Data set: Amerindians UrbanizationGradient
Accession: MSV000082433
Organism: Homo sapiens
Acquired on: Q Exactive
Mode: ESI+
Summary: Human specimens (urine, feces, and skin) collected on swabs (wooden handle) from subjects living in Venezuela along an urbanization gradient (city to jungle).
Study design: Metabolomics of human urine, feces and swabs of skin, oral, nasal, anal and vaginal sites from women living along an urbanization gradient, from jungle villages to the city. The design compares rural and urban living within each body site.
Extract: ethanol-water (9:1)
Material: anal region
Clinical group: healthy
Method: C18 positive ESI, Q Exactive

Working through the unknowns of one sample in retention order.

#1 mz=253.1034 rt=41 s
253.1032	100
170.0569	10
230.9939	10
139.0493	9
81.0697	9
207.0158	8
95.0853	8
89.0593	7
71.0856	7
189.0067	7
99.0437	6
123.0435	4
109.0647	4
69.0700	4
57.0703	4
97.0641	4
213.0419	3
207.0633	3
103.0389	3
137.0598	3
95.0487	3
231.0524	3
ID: Fragments with one fitting formula: 103.0389 C4H7O3+, 95.0853 C7H11+, 89.0593 C4H9O2+, 81.0697 C6H9+, 71.0856 C5H11+, 69.0700 C5H9+, 57.0703 C4H9+. Commonly read as 89.0593 (polyethylene glycol unit), though other structures fit.

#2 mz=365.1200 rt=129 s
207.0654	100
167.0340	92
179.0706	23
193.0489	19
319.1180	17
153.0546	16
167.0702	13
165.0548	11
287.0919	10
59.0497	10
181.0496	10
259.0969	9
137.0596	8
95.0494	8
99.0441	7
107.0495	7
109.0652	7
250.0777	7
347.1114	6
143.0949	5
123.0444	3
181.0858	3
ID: Ion formula probably C18H21O8+. Estimated probability 0.63.
Assigned peaks: 59.0497 = C3H7O+; 95.0494 = C6H7O+; 99.0441 = C5H7O2+; 107.0495 = C7H7O+; 109.0652 = C7H9O+; 137.0596 = C8H9O2+; 153.0546 = C8H9O3+; 165.0548 = C9H9O3+; 167.0340 = C8H7O4+; 167.0702 = C9H11O3+; 179.0706 = C10H11O3+; 181.0496 = C9H9O4+; 193.0489 = C10H9O4+; 207.0654 = C11H11O4+; 259.0969 = C15H15O4+; 287.0919 = C16H15O5+ loss of C2H6O3; 319.1180 = C17H19O6+ loss of CH2O2; 347.1114 = C18H19O7+ loss of H2O

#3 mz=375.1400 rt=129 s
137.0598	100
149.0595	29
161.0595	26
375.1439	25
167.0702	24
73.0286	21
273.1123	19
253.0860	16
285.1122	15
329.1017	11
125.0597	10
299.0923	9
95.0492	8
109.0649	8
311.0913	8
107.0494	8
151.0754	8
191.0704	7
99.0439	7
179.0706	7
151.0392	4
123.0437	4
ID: Fragments with one fitting formula: 107.0494 C7H7O+, 73.0286 C3H5O2+. Ranked ion formulas (unconfirmed): C18H24NaO7+ 0.19.

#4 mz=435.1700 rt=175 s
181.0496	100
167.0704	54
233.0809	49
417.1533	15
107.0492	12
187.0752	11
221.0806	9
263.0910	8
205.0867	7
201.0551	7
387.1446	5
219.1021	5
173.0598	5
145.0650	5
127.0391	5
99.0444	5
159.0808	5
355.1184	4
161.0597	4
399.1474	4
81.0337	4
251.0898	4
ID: Ranked ion formulas (unconfirmed): C20H27N4O5S+ 0.21.

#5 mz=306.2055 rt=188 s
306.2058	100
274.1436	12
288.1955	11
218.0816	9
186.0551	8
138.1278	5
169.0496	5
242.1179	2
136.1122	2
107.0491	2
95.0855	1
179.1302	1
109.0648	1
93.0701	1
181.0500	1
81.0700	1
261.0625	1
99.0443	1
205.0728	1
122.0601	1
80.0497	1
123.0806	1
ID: Ion formula probably C18H28NO3+.

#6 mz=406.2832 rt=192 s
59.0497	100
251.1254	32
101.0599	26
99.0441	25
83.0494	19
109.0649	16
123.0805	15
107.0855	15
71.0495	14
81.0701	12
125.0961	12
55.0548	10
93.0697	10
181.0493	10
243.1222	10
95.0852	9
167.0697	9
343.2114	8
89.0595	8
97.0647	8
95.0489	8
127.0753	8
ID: C20H40NO7+; most likely C20H36O7 as [M+NH4]+. No structure assigned. Estimated probability 0.80.
Assigned peaks: 55.0548 = C4H7+; 59.0497 = C3H7O+; 71.0495 = C4H7O+; 81.0701 = C6H9+; 83.0494 = C5H7O+; 89.0595 = C4H9O2+; 93.0697 = C7H9+; 95.0489 = C6H7O+; 95.0852 = C7H11+; 97.0647 = C6H9O+; 99.0441 = C5H7O2+; 101.0599 = C5H9O2+; 107.0855 = C8H11+; 109.0649 = C7H9O+; 127.0753 = C7H11O2+; 167.0697 = C9H11O3+; 181.0493 = C9H9O4+; 343.2114 = C18H31O6+ loss of C2H9NO

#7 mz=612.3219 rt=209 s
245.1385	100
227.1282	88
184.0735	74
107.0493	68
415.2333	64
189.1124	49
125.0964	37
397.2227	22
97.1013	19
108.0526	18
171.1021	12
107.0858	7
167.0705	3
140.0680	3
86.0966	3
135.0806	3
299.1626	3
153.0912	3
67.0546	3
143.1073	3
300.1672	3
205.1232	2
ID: Fragments with one fitting formula: 171.1021 C9H15O3+, 107.0858 C8H11+, 97.1013 C7H13+.

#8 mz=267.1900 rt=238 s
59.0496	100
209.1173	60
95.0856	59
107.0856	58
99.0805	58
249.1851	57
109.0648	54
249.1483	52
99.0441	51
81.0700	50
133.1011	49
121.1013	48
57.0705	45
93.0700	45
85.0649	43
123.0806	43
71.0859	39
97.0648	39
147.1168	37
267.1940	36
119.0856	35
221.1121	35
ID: Fragments with one fitting formula: 147.1168 C11H15+, 119.0856 C9H11+, 107.0856 C8H11+, 95.0856 C7H11+, 93.0700 C7H9+, 81.0700 C6H9+, 71.0859 C5H11+, 59.0496 C3H7O+, 57.0705 C4H9+.

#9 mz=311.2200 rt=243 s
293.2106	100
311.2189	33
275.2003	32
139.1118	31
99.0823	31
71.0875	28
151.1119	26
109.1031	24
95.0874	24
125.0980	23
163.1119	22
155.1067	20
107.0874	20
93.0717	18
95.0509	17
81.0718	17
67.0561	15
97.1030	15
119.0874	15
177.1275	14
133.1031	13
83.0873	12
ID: The ion is C18H31O4+. A better scan would help confirm this. Some main peaks are unassigned, so the spectrum may be mixed.

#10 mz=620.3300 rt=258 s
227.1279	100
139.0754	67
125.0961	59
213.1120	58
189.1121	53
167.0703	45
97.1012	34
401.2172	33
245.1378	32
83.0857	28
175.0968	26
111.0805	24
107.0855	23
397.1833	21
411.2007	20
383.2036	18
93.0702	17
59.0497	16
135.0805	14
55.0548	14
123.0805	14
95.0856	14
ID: Ion formula probably C29H50NO13+.
Assigned peaks: 55.0548 = C4H7+; 59.0497 = C3H7O+; 83.0857 = C6H11+; 93.0702 = C7H9+; 95.0856 = C7H11+; 97.1012 = C7H13+; 107.0855 = C8H11+; 111.0805 = C7H11O+; 135.0805 = C9H11O+; 139.0754 = C8H11O2+; 167.0703 = C9H11O3+; 175.0968 = C8H15O4+; 189.1121 = C9H17O4+; 213.1120 = C11H17O4+; 227.1279 = C12H19O4+; 245.1378 = C12H21O5+; 401.2172 = C20H33O8+; 411.2007 = C21H31O8+

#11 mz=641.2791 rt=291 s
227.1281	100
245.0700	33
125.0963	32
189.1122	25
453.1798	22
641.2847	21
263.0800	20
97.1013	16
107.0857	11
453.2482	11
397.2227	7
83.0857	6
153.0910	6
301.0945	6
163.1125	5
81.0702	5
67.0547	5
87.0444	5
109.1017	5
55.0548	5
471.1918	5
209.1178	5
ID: Fragments with one fitting formula: 163.1125 C11H15O+, 109.1017 C8H13+, 107.0857 C8H11+, 97.1013 C7H13+, 87.0444 C4H7O2+, 83.0857 C6H11+, 81.0702 C6H9+, 67.0547 C5H7+.

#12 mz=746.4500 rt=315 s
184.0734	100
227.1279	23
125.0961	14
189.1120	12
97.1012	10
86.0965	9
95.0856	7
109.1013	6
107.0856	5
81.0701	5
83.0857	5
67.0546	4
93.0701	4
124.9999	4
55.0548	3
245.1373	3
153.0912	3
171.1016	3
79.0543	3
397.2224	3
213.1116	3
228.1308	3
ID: Fragments with one fitting formula: 109.1013 C8H13+, 107.0856 C8H11+, 97.1012 C7H13+, 95.0856 C7H11+, 86.0965 C5H12N+, 81.0701 C6H9+.

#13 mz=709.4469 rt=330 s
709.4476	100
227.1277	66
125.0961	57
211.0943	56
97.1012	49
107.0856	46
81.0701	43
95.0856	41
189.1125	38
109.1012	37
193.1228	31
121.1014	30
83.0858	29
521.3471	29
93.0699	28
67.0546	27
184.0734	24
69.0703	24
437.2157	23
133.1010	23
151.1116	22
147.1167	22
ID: Fragments with one fitting formula: 147.1167 C11H15+, 109.1012 C8H13+, 107.0856 C8H11+, 97.1012 C7H13+, 95.0856 C7H11+, 93.0699 C7H9+, 83.0858 C6H11+, 81.0701 C6H9+, 69.0703 C5H9+, 67.0546 C5H7+. Ranked ion formulas (unconfirmed): C37H66NaO11+ 0.11.

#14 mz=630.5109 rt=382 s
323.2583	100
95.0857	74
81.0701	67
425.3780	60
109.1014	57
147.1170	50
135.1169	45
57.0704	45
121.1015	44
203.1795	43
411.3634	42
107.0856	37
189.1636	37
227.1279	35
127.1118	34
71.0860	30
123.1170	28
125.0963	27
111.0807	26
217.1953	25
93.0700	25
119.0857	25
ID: Ion formula probably C39H68NO5+. Estimated probability 0.59.
Assigned peaks: 57.0704 = C4H9+; 71.0860 = C5H11+; 81.0701 = C6H9+; 93.0700 = C7H9+; 95.0857 = C7H11+; 107.0856 = C8H11+; 109.1014 = C8H13+; 111.0807 = C7H11O+; 119.0857 = C9H11+; 123.1170 = C9H15+; 127.1118 = C8H15O+; 135.1169 = C10H15+; 147.1170 = C11H15+; 189.1636 = C14H21+; 203.1795 = C15H23+; 217.1953 = C16H25+; 227.1279 = C12H19O4+; 323.2583 = C20H35O3+; 411.3634 = C29H47O+; 425.3780 = C30H49O+

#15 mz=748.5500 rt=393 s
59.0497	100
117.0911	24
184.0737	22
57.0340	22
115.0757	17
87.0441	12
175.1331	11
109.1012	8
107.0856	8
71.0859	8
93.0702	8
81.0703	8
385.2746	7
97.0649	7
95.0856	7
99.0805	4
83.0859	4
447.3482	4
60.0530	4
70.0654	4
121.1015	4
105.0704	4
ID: Ranked ion formulas (unconfirmed): C40H79NO9P+ 0.52; C47H74NO6+ 0.21. If right, neutral C40H78NO9P, [M+H]+. Assuming C40H79NO9P+: fragments: 385.2746 C25H37O3+, 184.0737 C5H15NO4P+, 175.1331 C9H19O3+, 117.0911 C6H13O2+, 115.0757 C6H11O2+, 109.1012 C8H13+, 107.0856 C8H11+, 99.0805 C6H11O+, 97.0649 C6H9O+, 95.0856 C7H11+, 93.0702 C7H9+, 87.0441 C4H7O2+, 83.0859 C6H11+, 81.0703 C6H9+, 71.0859 C5H11+, 59.0497 C3H7O+, 57.0340 C3H5O+.
